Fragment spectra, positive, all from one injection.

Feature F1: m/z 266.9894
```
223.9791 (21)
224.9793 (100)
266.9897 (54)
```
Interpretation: Likely inorganic or metal-containing ion. Elutes at 84.1 min.

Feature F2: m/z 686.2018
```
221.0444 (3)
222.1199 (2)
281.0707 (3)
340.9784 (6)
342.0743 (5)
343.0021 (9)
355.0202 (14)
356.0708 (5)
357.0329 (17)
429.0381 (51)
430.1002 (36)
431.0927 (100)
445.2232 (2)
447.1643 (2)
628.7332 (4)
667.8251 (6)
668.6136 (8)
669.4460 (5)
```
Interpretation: Likely siloxane background ion. A better scan would help confirm this. Elutes at 84.2 min.

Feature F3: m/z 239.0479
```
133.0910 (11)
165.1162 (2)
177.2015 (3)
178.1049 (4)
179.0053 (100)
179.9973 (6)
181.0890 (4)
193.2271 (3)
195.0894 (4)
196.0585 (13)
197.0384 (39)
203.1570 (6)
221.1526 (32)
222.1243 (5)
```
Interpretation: Likely inorganic or metal-containing ion. A better scan would help confirm this. Elutes at 84.4 min.

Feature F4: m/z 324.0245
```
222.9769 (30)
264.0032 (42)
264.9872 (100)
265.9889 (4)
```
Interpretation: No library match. Candidate ion formulas, none certain: C8H16KNO8P+ 0.39. Precursor loses C2H4O2 to 264.0032. Elutes at 84.5 min.

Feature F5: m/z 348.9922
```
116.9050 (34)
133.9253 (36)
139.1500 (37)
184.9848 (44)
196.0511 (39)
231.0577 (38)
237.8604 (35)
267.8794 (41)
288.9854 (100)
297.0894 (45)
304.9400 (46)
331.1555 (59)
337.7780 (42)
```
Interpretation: Likely inorganic or metal-containing ion. Elutes at 84.7 min.

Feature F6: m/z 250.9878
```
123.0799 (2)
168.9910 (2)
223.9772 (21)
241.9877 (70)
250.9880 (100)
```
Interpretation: Likely inorganic or metal-containing ion. Elutes at 84.9 min.

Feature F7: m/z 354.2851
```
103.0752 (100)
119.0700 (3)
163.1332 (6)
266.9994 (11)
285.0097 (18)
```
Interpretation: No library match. No formula scored well. Fragments with one fitting formula: 163.1332 C8H19O3+, 103.0752 C5H11O2+. Elutes at 84.9 min.

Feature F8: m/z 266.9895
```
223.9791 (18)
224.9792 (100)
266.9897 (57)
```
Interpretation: Likely inorganic or metal-containing ion. Elutes at 85.2 min.

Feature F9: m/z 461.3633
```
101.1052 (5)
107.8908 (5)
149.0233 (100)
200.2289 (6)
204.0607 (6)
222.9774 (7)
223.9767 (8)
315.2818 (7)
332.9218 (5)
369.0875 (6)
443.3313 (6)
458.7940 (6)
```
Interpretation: Tentative composition C29H49O4+. A better scan would help confirm this. Elutes at 85.2 min.

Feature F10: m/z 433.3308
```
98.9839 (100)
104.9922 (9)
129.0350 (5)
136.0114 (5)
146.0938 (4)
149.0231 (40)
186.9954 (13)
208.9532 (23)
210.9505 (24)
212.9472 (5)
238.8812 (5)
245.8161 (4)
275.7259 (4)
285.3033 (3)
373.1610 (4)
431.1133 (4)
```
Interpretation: Tentative composition C27H45O4+. A better scan would help confirm this. Much of the strong signal is not assigned to this ion. Elutes at 85.3 min.

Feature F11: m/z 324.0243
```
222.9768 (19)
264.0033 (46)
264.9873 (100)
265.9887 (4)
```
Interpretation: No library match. Candidate ion formulas, none certain: C11H12NNaO7P+ 0.28; C6H16NO10P2+ 0.11. Precursor loses C2H4O2 to 264.0033. Elutes at 85.5 min.

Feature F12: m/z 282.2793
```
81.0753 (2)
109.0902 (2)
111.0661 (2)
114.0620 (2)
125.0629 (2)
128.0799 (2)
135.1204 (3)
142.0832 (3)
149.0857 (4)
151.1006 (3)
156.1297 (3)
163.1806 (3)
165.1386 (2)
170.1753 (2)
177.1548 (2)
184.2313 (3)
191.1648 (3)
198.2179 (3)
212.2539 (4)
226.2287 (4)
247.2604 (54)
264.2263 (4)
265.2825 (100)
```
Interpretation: Tentative composition C18H36NO+. Much of the strong signal is not assigned to this ion. Elutes at 85.7 min.

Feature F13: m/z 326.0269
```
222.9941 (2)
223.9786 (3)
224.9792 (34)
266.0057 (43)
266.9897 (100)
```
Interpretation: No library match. Candidate ion formulas, none certain: C14H7F3NO5+ 0.36; C12H12N3O4S2+ 0.13. Precursor loses C2H4O2 to 266.0057. Elutes at 85.7 min.

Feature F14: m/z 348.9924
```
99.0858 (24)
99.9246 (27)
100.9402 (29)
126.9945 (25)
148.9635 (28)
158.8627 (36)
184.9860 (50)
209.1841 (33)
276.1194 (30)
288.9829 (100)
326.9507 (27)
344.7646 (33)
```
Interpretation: Likely inorganic or metal-containing ion. Elutes at 85.8 min.

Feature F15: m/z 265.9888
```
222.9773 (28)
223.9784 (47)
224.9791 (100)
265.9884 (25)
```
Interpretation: Likely inorganic or metal-containing ion. Elutes at 85.9 min.

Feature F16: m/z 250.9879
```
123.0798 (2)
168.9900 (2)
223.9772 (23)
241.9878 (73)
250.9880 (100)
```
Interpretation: Likely inorganic or metal-containing ion. Elutes at 85.9 min.

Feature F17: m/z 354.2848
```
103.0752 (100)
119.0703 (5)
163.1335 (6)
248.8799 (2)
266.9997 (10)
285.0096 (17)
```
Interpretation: Main product ions: 163.1335 C8H19O3+, 119.0703 C5H11O3+, 103.0752 C5H11O2+. Tentative composition C17H40NO6+. Likely class: Organooxygen compounds. Elutes at 86.0 min.
Chance of each structure for C17H36O6 [M+NH4]+: CCCCOCCOCCOCOCCOCCOCCCC 0.47 | something else 0.53

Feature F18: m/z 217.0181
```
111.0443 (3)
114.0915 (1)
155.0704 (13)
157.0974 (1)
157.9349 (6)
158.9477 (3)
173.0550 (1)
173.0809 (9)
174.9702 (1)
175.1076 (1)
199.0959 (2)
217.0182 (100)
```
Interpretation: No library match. No formula scored well. Fragments with one fitting formula: 111.0443 C6H7O2+. Elutes at 86.0 min.

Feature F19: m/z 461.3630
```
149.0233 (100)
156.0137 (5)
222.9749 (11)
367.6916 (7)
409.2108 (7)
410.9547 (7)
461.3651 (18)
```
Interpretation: Tentative composition C29H49O4+. Elutes at 86.2 min.
Chance of each structure for C29H48O4 [M+H]+: 1-O-decyl 2-O-undecyl benzene-1,2-dicarboxylate, CCCCCCCCCCCOC(=O)c1ccccc1C(=O)OCCCCCCCCCC 0.17 | 1-O-decyl 2-O-(9-methyldecyl) benzene-1,2-dicarboxylate, CCCCCCCCCCOC(=O)c1ccccc1C(=O)OCCCCCCCCC(C)C 0.05 | CCCCCCCCCCCCCCOC(=O)c1ccccc1C(=O)OC(C)CCC(C)C 0.04 | 1-O-butyl 2-O-heptadecyl benzene-1,2-dicarboxylate, CCCCCCCCCCCCCCCCCOC(=O)c1ccccc1C(=O)OCCCC 0.03 | 2-O-(8-methylnonyl) 1-O-undecyl benzene-1,2-dicarboxylate, CCCCCCCCCCCOC(=O)c1ccccc1C(=O)OCCCCCCCC(C)C 0.03 | something else 0.68

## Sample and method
Species: Homo sapiens
Mass spectrometer: LTQ Orbitrap Velos
This injection: material: Calu-3 2B4 cells; time: 18 hours; treatment: MERS-CoV delta16 mutant infection; method: lipidomics, positive mode
Study: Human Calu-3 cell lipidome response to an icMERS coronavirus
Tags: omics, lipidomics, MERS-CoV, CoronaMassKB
